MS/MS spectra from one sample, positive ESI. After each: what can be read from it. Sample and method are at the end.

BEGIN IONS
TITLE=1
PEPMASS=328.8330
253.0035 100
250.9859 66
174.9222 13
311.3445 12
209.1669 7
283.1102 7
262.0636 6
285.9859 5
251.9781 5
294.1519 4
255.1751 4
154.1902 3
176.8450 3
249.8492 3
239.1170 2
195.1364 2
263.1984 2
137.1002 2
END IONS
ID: Tentative composition C8H3BrKO3S2+. Much of the strong signal is not assigned to this ion. Eluted at 42 s.

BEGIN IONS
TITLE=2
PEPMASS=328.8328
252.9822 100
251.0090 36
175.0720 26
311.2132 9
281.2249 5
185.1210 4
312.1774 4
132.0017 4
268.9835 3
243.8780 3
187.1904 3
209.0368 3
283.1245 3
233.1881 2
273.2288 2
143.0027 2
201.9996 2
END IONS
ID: Tentative composition C8H3BrKO3S2+. Much of the strong signal is not assigned to this ion. Eluted at 102 s.

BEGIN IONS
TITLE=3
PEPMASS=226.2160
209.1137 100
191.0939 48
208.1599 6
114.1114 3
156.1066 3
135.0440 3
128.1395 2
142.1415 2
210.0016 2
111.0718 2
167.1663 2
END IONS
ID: Composition C14H28NO+; not identified further. A better scan would help confirm this. Much of the strong signal is not assigned to this ion. Eluted at 1118 s.

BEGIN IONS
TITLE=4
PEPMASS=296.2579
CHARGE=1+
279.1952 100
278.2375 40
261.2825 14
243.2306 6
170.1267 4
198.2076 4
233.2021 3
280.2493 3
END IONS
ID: Composition C18H34NO2+; not identified further. A better scan would help confirm this. Much of the strong signal is not assigned to this ion. Eluted at 1293 s.

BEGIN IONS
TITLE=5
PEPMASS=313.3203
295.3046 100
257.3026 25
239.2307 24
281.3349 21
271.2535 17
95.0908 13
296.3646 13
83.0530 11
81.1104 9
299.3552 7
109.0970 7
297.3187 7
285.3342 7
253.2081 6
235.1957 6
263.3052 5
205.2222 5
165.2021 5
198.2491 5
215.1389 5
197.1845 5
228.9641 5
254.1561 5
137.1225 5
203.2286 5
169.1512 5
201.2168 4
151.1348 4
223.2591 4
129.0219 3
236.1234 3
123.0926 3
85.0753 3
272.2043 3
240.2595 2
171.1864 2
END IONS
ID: Tentative composition C19H41N2O+. Much of the strong signal is not assigned to this ion. Eluted at 1454 s.

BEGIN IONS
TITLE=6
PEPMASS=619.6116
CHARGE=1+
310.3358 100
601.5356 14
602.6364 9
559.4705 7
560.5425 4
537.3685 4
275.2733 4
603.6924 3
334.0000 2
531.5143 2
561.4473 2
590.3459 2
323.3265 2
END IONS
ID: Tentative composition C40H79N2O2+. A better scan would help confirm this. Eluted at 1917 s.

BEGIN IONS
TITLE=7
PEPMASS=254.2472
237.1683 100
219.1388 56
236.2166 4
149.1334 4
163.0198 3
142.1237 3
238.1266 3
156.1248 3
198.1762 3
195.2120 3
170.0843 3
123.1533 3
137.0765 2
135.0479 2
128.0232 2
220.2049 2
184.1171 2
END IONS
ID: Composition C16H32NO+; not identified further. A better scan would help confirm this. Much of the strong signal is not assigned to this ion. Eluted at 2727 s.

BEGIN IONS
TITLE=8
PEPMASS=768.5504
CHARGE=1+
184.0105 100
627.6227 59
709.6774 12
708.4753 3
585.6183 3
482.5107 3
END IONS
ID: Tentative composition C43H79NO8P+. A better scan would help confirm this. Eluted at 3077 s.

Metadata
Sample origin: Homo sapiens
Instrument: LTQ Orbitrap Velos
Study design: Human Calu-3 2B4 lung cells were mock-treated or infected with MERS-CoV variants (icMERS, RFP-reporter, and deletion mutants delta16, delta35, delta4b) and sampled over a time course. Lipid extracts were analysed to study the host lipidome response to infection.
Treatment: MERS-CoV expressing RFP infection
Time: 7 hours
Method: lipidomics, positive mode
Material: Calu-3 2B4 cells
Title: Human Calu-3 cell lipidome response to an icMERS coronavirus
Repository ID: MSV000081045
